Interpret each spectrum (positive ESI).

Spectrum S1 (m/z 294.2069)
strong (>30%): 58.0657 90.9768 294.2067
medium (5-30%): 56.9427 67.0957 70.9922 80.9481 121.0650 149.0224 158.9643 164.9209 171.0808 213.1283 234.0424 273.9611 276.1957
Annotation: Tentative composition C17H28NO3+. The call may need more than this one scan. RT 2.5 min.

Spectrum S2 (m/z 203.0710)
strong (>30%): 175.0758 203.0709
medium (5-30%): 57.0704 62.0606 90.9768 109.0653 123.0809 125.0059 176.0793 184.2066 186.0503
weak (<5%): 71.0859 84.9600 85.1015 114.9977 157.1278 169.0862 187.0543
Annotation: Candidate ion formulas, none certain: C12H11O3+ (39% of fragment height). Mass differences fit CO to 175.0758. Fragments with one fitting formula: 123.0809 C8H11O+, 109.0653 C7H9O+. RT 3.8 min.

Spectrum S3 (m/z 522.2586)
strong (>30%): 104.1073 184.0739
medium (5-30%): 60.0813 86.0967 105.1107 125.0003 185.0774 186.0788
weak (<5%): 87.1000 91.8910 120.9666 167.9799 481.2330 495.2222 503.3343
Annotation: Candidate ion formulas, none certain: C27H37N3NaO6+ (69% of fragment height). Fragments with one fitting formula: 104.1073 C5H14NO+, 86.0967 C5H12N+, 60.0813 C3H10N+. Commonly read as 104.1073 (choline), though other structures fit. RT 5.1 min.

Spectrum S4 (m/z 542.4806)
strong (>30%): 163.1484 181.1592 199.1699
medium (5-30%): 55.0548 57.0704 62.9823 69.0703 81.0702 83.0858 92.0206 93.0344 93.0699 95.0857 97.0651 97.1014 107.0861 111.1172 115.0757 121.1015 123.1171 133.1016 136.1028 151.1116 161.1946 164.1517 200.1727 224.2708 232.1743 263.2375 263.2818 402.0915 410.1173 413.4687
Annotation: Candidate ion formulas, none certain: C32H64NO5+ (82% of fragment height). Fragments with one fitting formula: 163.1484 C12H19+, 151.1116 C10H15O+, 133.1016 C10H13+, 123.1171 C9H15+, 121.1015 C9H13+, 115.0757 C6H11O2+, 111.1172 C8H15+, 107.0861 C8H11+, 97.1014 C7H13+, 97.0651 C6H9O+, 95.0857 C7H11+, 93.0699 C7H9+, 83.0858 C6H11+, 81.0702 C6H9+, 69.0703 C5H9+, 57.0704 C4H9+, 55.0548 C4H7+. RT 7.5 min.

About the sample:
Organism or sample type: Homo sapiens
Acquired on: Q Exactive
Material: serum
Project: U19 T1000 Serum Untargeted Metabolomics
Accession: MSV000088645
